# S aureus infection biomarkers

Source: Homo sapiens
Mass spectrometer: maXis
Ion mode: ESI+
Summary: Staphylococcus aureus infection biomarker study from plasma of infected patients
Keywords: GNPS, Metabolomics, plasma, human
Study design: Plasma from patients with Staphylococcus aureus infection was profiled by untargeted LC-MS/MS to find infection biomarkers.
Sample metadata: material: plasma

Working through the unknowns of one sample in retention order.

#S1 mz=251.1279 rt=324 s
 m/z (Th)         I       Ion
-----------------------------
 209.1163     100.0 C12H17O3+
 153.0553      52.1
 135.0441      47.3 C8H7O2+
 139.0379      43.7 C7H7O3+
 210.1194      12.5
 121.0266       7.1
 136.0444       6.2
  93.0344       5.4
 145.0995       4.8 C11H13+
 140.0421       3.3
Call: Ion C14H19O4+, likely [M+H]+ of C14H18O4; structure open. Confidence 0.79.

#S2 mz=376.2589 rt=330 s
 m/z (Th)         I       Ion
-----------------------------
 376.2594     100.0 C21H34N3O3+ precursor
 302.1856      56.6 C17H24N3O2+
 209.1278      48.6 C11H17N2O2+
 292.2025      41.1 C18H28O3+•
 293.1853      24.1 C16H25N2O3+
 275.1745      20.4 C16H23N2O2+
 218.1279      16.0 C12H16N3O+
 208.1462       8.3
 303.1894       6.3
 125.0676       5.4
 262.2516       5.3 C18H32N+
 294.1909       4.6
 126.0533       4.6 C6H8NO2+
 358.2474       4.6 C21H32N3O2+
 274.1909       4.1 C16H24N3O+
 219.1138       3.5
 276.1714       2.9 C20H22N+
 228.1137       2.3
Call: [M+H]+ of C21H33N3O3, probably CC(C)(C)C(=O)Nc1cc(NC(=O)C(C)(C)C)cc(NC(=O)C(C)(C)C)c1. Confidence 0.70.
Candidates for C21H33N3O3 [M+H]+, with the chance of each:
  70% CC(C)(C)C(=O)Nc1cc(NC(=O)C(C)(C)C)cc(NC(=O)C(C)(C)C)c1
  30% other

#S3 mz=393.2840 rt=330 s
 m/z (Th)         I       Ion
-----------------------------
 376.2593     100.0 C21H34N3O3+
 377.2662      19.5 C21H35N3O3+•
 302.1889      18.0
 209.1297      11.1
 292.2021      10.7
 293.1997       8.3 C20H25N2+
 303.1897       3.5
 293.1632       3.1
Call: Tentatively CC(C)(C)C(=O)Nc1cc(NC(=O)C(C)(C)C)cc(NC(=O)C(C)(C)C)c1 (C21H33N3O3, [M+NH4]+). Confidence 0.64.
Candidates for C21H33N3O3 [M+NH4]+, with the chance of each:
  64% CC(C)(C)C(=O)Nc1cc(NC(=O)C(C)(C)C)cc(NC(=O)C(C)(C)C)c1
  5% N-[3,5-bis(2-methylbutanoylamino)phenyl]-2-methylbutanamide, CCC(C)C(=O)Nc1cc(NC(=O)C(C)CC)cc(NC(=O)C(C)CC)c1
  31% other

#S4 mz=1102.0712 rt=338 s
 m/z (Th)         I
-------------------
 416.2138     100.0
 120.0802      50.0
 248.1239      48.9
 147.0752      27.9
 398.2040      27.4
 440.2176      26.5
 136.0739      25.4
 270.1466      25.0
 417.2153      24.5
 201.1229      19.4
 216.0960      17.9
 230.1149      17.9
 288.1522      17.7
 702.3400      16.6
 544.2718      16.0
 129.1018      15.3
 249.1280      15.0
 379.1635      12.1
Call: By mass alone: 147.0752 C5H11N2O3+, 120.0802 C8H10N+. Possible markers: 120.0802 (phenylalanine immonium). Formula: undetermined. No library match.

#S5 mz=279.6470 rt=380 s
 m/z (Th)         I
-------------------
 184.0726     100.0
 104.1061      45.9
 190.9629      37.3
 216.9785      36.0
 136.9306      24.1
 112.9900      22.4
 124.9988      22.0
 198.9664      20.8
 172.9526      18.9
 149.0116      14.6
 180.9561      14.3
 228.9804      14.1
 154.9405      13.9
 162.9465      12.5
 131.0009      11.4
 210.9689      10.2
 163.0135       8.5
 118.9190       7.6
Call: Formula: undetermined. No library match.

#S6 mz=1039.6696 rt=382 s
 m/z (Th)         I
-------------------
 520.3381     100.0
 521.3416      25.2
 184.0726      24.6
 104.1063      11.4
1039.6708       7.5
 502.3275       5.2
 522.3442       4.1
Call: Ion formula probably C52H101N2O14P2+. Much of the strong signal is not assigned to this ion.

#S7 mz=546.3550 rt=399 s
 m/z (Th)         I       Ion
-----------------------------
 184.0724     100.0 C5H15NO4P+
 104.1063      13.3 C5H14NO+
 146.9812      12.5
 339.2896       5.6 C21H39O3+
 185.0750       4.7
 546.3531       4.6 C28H53NO7P+ precursor
 485.2666       3.7
 340.2937       3.1
Call: Probably LPC 20:3, C28H52NO7P, as [M+H]+. Confidence 0.73.

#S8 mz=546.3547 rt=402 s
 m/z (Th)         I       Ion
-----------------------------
 184.0728     100.0 C5H15NO4P+
 104.1065      12.1 C5H14NO+
 485.2642      10.4
 546.3544       6.2 C28H53NO7P+ precursor
 124.9995       5.7 C2H6O4P+
 339.2895       5.2 C21H39O3+
 146.9813       4.3
 185.0771       4.2
 258.1133       4.0
 486.2658       3.7
Call: Probably LPC 20:3, C28H52NO7P, as [M+H]+. Confidence 0.72.

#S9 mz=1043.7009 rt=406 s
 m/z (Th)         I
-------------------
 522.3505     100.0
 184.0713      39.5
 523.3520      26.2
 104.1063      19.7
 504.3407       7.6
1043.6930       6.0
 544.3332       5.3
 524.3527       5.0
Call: Composition C52H105N2O14P2+; not identified further. Much of the strong signal is not assigned to this ion.

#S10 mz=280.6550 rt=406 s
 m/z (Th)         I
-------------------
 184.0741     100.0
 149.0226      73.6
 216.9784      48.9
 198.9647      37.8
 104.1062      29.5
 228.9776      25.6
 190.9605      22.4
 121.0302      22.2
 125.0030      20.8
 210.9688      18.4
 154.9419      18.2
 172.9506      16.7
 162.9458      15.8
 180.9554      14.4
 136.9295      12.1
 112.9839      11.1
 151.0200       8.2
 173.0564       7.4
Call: Formula: undetermined. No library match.

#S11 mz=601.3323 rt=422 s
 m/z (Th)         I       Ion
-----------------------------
 341.3043     100.0 C21H41O3+
 342.3016      25.2
 313.1544      15.4 C16H26O4P+
 155.0065      15.1
 184.0739       7.4
  98.9831       6.8  H4O4P+
 261.0426       5.8
 359.0239       5.4
 159.1025       4.9
 324.0982       4.4
 430.3340       4.4
 180.0883       4.3
 369.2346       4.3
 335.0732       4.1 C9H20O11P+
 171.1182       4.0
Call: Probably LPI 18:0, C27H53O12P, as [M+H]+. Confidence 0.74.

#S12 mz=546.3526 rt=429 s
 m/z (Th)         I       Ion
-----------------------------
 146.9805     100.0 C2H5NaO4P+
 341.3048      92.1 C21H41O3+
 184.0727      56.7
 487.2812      33.8
 546.3573      27.5
 104.1041      18.2
 342.3163      13.0
  86.0915       9.0
 488.2859       9.0
  97.1011       7.9  C7H13+
 187.1708       6.7
 147.9867       5.8
 544.3386       5.6
 437.2018       5.2
 285.2765       4.8 C18H37O2+
Call: Probably LPC 18:0, C26H54NO7P, as [M+Na]+. Confidence 0.77.

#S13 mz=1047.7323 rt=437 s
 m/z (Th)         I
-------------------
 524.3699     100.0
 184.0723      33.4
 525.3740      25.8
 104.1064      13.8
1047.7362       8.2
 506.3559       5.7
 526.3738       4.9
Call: Composition C52H109N2O14P2+; not identified further. Much of the strong signal is not assigned to this ion.

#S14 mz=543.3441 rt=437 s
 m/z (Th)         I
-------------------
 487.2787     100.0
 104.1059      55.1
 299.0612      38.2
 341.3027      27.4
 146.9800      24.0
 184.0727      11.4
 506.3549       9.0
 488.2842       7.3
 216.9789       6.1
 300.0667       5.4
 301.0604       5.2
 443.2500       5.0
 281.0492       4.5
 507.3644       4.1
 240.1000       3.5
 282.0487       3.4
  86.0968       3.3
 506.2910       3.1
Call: Precursor loses C4H8 to 487.2787. By mass alone: 104.1059 C5H14NO+. Possible markers: 104.1059 (choline). Formula: undetermined. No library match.

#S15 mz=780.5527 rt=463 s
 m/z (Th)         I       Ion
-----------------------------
 184.0729     100.0
 146.9818      29.7 C2H5NaO4P+
 597.4848      20.4
 780.5486      15.2 C42H80NNaO8P+ precursor
 721.4763      14.9 C39H71NaO8P+
 575.5020      11.1 C37H67O4+
 598.4858       8.3
 722.4797       7.0
 576.5073       4.3
 185.0760       3.6
Call: Ion formula probably C42H80NNaO8P+. Confidence 0.62.
